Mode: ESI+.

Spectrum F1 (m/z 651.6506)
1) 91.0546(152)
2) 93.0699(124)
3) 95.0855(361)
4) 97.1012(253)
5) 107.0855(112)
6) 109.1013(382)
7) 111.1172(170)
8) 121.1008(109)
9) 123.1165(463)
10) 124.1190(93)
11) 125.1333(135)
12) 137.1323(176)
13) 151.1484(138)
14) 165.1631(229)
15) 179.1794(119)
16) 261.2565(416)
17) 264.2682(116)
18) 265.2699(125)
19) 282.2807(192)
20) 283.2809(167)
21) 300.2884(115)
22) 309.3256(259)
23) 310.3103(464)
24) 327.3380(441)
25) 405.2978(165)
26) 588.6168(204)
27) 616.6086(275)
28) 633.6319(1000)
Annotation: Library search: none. Formula: undetermined. Fragments with one fitting formula: 165.1631 C12H21+, 151.1484 C11H19+, 137.1323 C10H17+, 125.1333 C9H17+, 123.1165 C9H15+, 121.1008 C9H13+, 111.1172 C8H15+, 109.1013 C8H13+, 107.0855 C8H11+, 97.1012 C7H13+, 95.0855 C7H11+, 93.0699 C7H9+, 91.0546 C7H7+. Observed at 3761 s.

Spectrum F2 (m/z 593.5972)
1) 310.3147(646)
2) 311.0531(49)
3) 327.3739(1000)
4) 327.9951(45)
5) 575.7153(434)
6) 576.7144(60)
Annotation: Best ion formula, uncertain: C38H77N2O2+. Observed at 3748 s.

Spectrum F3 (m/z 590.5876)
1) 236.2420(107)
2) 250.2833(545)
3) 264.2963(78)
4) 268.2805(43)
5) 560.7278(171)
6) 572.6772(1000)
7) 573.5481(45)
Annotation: Best ion formula, uncertain: C39H76NO2+. A better scan would help confirm this. Some main peaks are unassigned, so the spectrum may be mixed. Observed at 3767 s.

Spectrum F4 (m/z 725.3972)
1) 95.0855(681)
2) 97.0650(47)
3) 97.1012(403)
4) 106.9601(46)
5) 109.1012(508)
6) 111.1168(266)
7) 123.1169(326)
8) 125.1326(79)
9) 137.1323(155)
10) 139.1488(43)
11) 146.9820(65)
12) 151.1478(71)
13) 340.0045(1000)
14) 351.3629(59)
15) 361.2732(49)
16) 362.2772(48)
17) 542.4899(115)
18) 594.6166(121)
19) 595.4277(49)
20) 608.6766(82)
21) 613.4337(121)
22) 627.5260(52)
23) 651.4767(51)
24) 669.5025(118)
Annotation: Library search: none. Formula: undetermined. Fragments with one fitting formula: 151.1478 C11H19+, 137.1323 C10H17+, 125.1326 C9H17+, 123.1169 C9H15+, 111.1168 C8H15+, 109.1012 C8H13+, 97.1012 C7H13+, 95.0855 C7H11+. Observed at 3765 s.

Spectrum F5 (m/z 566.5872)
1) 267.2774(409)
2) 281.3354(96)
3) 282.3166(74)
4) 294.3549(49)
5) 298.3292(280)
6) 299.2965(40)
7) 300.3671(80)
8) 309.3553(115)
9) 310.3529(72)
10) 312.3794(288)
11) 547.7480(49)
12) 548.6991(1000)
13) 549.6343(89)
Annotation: Ion formula C37H76NO2+; adduct and structure open. A better scan would help confirm this. Some main peaks are unassigned, so the spectrum may be mixed. Observed at 3752 s.

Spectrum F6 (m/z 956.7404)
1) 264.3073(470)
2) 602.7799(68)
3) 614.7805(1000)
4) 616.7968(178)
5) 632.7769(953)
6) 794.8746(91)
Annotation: Ion formula C54H102NO12+; adduct and structure open. A better scan would help confirm this. Some main peaks are unassigned, so the spectrum may be mixed. Observed at 3733 s.

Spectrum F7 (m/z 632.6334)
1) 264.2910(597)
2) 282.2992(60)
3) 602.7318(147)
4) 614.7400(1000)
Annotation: Ion formula C42H82NO2+; adduct and structure open. A better scan would help confirm this. Some main peaks are unassigned, so the spectrum may be mixed. Observed at 3708 s.

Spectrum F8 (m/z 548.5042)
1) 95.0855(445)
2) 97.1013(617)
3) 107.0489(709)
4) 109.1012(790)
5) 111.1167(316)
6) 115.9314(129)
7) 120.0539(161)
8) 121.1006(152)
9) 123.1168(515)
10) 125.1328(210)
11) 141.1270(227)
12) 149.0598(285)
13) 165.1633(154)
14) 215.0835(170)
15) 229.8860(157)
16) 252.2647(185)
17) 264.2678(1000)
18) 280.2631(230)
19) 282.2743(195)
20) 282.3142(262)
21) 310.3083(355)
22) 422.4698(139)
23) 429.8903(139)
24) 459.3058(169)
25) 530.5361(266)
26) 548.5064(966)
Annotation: Probably Cer 35:3;O2, C35H65NO3, as [M+H]+. A better scan would help confirm this. Estimated probability 0.73. Observed at 3709 s.
Peak assignments: 95.0855: C7H11+; 97.1013: C7H13+; 107.0489: C7H7O+; 109.1012: C8H13+; 111.1167: C8H15+; 121.1006: C9H13+; 123.1168: C9H15+; 125.1328: C9H17+; 141.1270: C9H17O+; 149.0598: C9H9O2+; 165.1633: C12H21+; 264.2678: C18H34N+; 280.2631: C18H34NO+; 282.3142: C19H40N+; 310.3083: C20H40NO+; 422.4698: C29H60N+ (loss of C6H6O3); 548.5064: C35H66NO3+ (precursor)

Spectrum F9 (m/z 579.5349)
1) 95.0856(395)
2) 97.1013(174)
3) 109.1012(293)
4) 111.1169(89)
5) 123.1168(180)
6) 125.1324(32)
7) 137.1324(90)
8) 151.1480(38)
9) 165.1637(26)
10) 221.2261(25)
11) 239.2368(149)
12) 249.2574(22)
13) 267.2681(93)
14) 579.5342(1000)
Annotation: Best ion formula, uncertain: C37H71O4+. Observed at 3779 s.
Peak assignments: 95.0856: C7H11+; 97.1013: C7H13+; 109.1012: C8H13+; 111.1169: C8H15+; 123.1168: C9H15+; 125.1324: C9H17+; 137.1324: C10H17+; 151.1480: C11H19+; 165.1637: C12H21+; 221.2261: C16H29+; 239.2368: C16H31O+; 249.2574: C18H33+; 267.2681: C18H35O+; 579.5342: C37H71O4+ (precursor)

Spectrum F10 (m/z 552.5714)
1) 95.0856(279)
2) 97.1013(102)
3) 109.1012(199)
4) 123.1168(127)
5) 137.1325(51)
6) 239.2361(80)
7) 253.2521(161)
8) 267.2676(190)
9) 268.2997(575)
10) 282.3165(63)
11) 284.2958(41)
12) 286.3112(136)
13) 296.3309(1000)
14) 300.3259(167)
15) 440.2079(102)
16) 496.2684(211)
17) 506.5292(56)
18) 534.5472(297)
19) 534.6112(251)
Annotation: Ion C36H74NO2+, likely [M+H]+ of C36H73NO2; structure open. Estimated probability 0.74. Observed at 3738 s.
Structure candidates for C36H73NO2 [M+H]+, most likely first: N-(1-hydroxyoctadecan-2-yl)octadecanamide, CCCCCCCCCCCCCCCCCC(=O)NC(CO)CCCCCCCCCCCCCCCC: 0.06; N-hydroxy-N-octadecyloctadecanamide, CCCCCCCCCCCCCCCCCCN(O)C(=O)CCCCCCCCCCCCCCCCC: 0.05; not listed: 0.89
Peak assignments: 95.0856: C7H11+; 97.1013: C7H13+; 109.1012: C8H13+; 123.1168: C9H15+; 137.1325: C10H17+; 239.2361: C16H31O+; 253.2521: C17H33O+; 267.2676: C18H35O+; 268.2997: C18H38N+; 282.3165: C19H40N+; 284.2958: C18H38NO+; 286.3112: C18H40NO+; 296.3309: C20H42N+; 300.3259: C19H42NO+; 506.5292: C34H68NO+ (loss of C2H6O)

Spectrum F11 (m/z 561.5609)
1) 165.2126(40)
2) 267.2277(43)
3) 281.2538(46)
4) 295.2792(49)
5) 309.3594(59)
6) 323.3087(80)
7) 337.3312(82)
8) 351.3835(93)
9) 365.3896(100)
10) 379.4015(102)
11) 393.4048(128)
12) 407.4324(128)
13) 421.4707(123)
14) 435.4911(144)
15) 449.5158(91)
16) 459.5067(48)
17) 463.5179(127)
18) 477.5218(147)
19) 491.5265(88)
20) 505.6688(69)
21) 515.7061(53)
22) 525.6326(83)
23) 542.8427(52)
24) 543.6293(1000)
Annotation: Best ion formula, uncertain: C38H73O2+. A better scan would help confirm this. Some main peaks are unassigned, so the spectrum may be mixed. Observed at 3783 s.

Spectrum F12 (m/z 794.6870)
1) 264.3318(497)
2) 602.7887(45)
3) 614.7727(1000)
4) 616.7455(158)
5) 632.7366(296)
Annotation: Ion formula C48H92NO7+; adduct and structure open. A better scan would help confirm this. Some main peaks are unassigned, so the spectrum may be mixed. Observed at 3791 s.

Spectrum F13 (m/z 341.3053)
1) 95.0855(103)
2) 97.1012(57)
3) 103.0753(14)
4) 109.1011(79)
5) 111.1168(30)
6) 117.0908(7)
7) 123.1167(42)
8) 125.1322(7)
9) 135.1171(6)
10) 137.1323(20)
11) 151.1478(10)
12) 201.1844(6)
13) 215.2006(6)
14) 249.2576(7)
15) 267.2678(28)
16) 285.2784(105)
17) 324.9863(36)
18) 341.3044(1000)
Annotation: Probably MG 18:0, C21H42O4, as [M+H-H2O]+. Estimated probability 0.83. Observed at 3788 s.
Peak assignments: 95.0855: C7H11+; 97.1012: C7H13+; 103.0753: C5H11O2+; 109.1011: C8H13+; 111.1168: C8H15+; 117.0908: C6H13O2+; 123.1167: C9H15+; 125.1322: C9H17+; 135.1171: C10H15+; 137.1323: C10H17+; 151.1478: C11H19+ (loss of C10H22O3); 201.1844: C12H25O2+ (loss of C9H16O); 215.2006: C13H27O2+ (loss of C8H14O); 249.2576: C18H33+ (loss of C3H8O3); 267.2678: C18H35O+ (loss of C3H6O2); 285.2784: C18H37O2+ (loss of C3H4O); 341.3044: C21H41O3+ (precursor)

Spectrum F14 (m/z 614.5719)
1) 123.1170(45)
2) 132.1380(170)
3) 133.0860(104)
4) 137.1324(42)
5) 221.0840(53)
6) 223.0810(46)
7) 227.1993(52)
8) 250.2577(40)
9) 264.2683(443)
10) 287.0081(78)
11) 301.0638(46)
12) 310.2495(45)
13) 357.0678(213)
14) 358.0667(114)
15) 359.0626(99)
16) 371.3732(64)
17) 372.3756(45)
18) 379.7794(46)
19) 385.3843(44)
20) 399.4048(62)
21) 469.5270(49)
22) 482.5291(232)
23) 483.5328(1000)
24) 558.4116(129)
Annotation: Best ion formula, uncertain: C37H76NO5+. A better scan would help confirm this. Observed at 3779 s.

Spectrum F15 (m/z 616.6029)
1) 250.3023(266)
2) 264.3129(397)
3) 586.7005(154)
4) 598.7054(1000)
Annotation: Ion formula C41H78NO2+; adduct and structure open. A better scan would help confirm this. Some main peaks are unassigned, so the spectrum may be mixed. Observed at 3756 s.

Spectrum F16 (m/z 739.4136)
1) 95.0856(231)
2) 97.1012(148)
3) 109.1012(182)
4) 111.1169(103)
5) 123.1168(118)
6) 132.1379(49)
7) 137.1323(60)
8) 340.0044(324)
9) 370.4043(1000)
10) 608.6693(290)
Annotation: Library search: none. Formula: undetermined. Fragments with one fitting formula: 137.1323 C10H17+, 123.1168 C9H15+, 111.1169 C8H15+, 109.1012 C8H13+, 97.1012 C7H13+, 95.0856 C7H11+. Observed at 3780 s.

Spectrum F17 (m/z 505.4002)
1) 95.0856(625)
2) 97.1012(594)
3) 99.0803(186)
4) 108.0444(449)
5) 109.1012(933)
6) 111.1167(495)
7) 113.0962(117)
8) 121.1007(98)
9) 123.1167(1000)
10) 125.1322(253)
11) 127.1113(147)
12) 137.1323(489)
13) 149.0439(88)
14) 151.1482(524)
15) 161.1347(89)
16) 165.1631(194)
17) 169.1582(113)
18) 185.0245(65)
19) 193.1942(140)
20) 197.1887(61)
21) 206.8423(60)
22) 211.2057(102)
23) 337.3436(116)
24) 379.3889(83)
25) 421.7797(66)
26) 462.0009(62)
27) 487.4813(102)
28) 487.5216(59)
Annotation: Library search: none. Formula candidates: C30H53N2O4+ (91% of fragment height). If right, neutral C30H52N2O4, [M+H]+. Under C30H53N2O4+: assigned ions: 211.2057 C14H27O+, 197.1887 C13H25O+, 193.1942 C14H25+, 169.1582 C11H21O+, 165.1631 C12H21+, 151.1482 C11H19+, 137.1323 C10H17+, 127.1113 C8H15O+, 125.1322 C9H17+, 123.1167 C9H15+, 121.1007 C9H13+, 113.0962 C7H13O+, 111.1167 C8H15+, 109.1012 C8H13+, 108.0444 C6H6NO+, 99.0803 C6H11O+, 97.1012 C7H13+, 95.0856 C7H11+. Observed at 3760 s.

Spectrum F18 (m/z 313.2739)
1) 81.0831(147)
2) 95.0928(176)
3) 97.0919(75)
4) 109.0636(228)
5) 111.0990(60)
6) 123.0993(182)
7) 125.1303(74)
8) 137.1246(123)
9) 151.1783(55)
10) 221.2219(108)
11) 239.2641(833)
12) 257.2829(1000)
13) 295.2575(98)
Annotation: Ion formula C19H37O3+; adduct and structure open. Observed at 3788 s.

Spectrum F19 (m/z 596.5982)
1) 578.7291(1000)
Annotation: Ion formula C38H78NO3+; adduct and structure open. A better scan would help confirm this. Some main peaks are unassigned, so the spectrum may be mixed. Observed at 3740 s.

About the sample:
Species: Homo sapiens
MS platform: LTQ Orbitrap Velos
Treatment: mock infection (control)
Material: primary lung fibroblasts
Method: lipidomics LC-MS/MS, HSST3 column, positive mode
Time: 12 h
Study: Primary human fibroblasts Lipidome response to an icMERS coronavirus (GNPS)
